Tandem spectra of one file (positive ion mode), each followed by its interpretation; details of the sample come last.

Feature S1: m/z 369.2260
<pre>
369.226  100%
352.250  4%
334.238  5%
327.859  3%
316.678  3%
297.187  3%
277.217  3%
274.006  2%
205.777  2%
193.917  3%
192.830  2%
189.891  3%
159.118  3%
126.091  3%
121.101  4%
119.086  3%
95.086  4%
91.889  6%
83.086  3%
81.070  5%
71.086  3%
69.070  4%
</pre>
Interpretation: Ion formula C18H34NaO6+; adduct and structure open. Another ion of the same compound would help confirm this. RT = 228 s

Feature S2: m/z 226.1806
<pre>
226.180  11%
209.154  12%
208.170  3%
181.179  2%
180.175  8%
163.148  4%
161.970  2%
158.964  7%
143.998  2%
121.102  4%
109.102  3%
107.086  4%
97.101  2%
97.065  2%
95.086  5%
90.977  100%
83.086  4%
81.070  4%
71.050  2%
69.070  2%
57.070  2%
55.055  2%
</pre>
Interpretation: Best ion formula, uncertain: C13H24NO2+. Some main peaks are unassigned, so the spectrum may be mixed. RT = 229 s

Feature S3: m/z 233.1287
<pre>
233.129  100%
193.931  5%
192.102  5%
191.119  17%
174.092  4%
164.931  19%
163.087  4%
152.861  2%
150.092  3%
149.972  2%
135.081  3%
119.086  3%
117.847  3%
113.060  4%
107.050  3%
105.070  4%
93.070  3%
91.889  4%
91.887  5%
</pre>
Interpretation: Best ion formula, uncertain: C13H17N2O2+. RT = 264 s.
Assigned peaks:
- 233.129 precursor
- 192.102 C11H14NO2+
- 191.119 C11H15N2O+
- 174.092 C11H12NO+
- 163.087 C9H11N2O+
- 150.092 C9H12NO+
- 135.081 C9H11O+
- 119.086 C9H11+
- 113.060 C6H9O2+
- 107.050 C7H7O+
- 105.070 C8H9+
- 93.070 C7H9+

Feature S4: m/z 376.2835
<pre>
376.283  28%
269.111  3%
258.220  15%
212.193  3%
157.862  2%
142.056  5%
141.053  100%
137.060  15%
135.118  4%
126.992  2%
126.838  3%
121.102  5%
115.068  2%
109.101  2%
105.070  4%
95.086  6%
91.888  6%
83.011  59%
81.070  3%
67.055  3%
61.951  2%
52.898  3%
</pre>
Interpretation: Ion C21H39NNaO3+, likely [M+Na]+ of C21H39NO3; structure open. Another ion of the same compound would help confirm this. RT = 269 s.
Assigned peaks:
- 376.283 precursor
- 258.220 C16H29NNa+
- 141.053 C5H10NaO3+
- 137.060 C8H9O2+
- 121.102 C9H13+
- 95.086 C7H11+
- 83.011 C2H4NaO2+

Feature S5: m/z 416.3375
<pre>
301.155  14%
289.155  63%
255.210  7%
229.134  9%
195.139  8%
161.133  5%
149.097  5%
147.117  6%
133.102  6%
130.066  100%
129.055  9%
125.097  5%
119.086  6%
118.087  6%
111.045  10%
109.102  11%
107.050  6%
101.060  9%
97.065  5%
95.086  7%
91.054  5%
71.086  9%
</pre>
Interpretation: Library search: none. Formula: undetermined. By mass alone: 147.117 C11H15+, 133.102 C10H13+, 130.066 C9H8N+, 129.055 C6H9O3+, 125.097 C8H13O+, 119.086 C9H11+, 118.087 C5H12NO2+, 111.045 C6H7O2+, 109.102 C8H13+, 107.050 C7H7O+, 101.060 C5H9O2+, 97.065 C6H9O+, 95.086 C7H11+, 71.086 C5H11+. Possible markers: 130.066 (indole methylene). RT = 273 s

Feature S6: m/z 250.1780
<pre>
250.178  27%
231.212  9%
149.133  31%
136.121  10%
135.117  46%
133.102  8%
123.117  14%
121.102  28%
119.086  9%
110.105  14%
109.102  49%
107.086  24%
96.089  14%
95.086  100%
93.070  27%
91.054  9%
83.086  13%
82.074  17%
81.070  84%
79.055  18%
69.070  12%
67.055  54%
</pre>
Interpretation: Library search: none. Formula: undetermined. By mass alone: 123.117 C9H15+, 109.102 C8H13+, 95.086 C7H11+, 83.086 C6H11+, 81.070 C6H9+, 69.070 C5H9+, 67.055 C5H7+. RT = 284 s

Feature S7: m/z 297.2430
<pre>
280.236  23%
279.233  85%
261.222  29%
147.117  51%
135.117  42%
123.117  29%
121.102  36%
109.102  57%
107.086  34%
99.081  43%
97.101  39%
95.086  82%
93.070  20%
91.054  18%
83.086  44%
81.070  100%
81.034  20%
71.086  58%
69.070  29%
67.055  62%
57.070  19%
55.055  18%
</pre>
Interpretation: Tentatively the lipid FA 18:1;O2 (C18H34O4, [M+H-H2O]+). RT = 289 s.
Assigned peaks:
- 279.233 C18H31O2+
- 261.222 C18H29O+
- 147.117 C11H15+
- 135.117 C10H15+
- 123.117 C9H15+
- 121.102 C9H13+
- 109.102 C8H13+
- 107.086 C8H11+
- 99.081 C6H11O+
- 97.101 C7H13+
- 95.086 C7H11+
- 93.070 C7H9+
- 91.054 C7H7+
- 83.086 C6H11+
- 81.070 C6H9+
- 81.034 C5H5O+
- 71.086 C5H11+
- 69.070 C5H9+
- 67.055 C5H7+
- 57.070 C4H9+
- 55.055 C4H7+

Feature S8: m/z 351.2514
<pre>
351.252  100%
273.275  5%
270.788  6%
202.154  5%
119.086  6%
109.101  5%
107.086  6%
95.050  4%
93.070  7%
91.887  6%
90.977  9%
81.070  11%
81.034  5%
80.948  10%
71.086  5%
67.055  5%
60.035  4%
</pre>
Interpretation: Best ion formula, uncertain: C19H36NaO4+. This scan alone may not settle the call. RT = 289 s.
Assigned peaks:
- 351.252 precursor
- 119.086 C9H11+
- 109.101 C8H13+
- 107.086 C8H11+
- 95.050 C6H7O+
- 93.070 C7H9+
- 81.070 C6H9+
- 81.034 C5H5O+
- 71.086 C5H11+
- 67.055 C5H7+

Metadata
Sample origin: Homo sapiens
Mass spectrometer: Q Exactive
Study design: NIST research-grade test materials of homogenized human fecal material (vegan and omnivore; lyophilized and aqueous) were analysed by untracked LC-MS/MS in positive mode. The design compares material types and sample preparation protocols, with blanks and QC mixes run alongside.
Material form: aqueous
Material: feces
Method: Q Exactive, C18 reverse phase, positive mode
Treatment: omnivore diet
Extract: methanol-water (1:1)
Title: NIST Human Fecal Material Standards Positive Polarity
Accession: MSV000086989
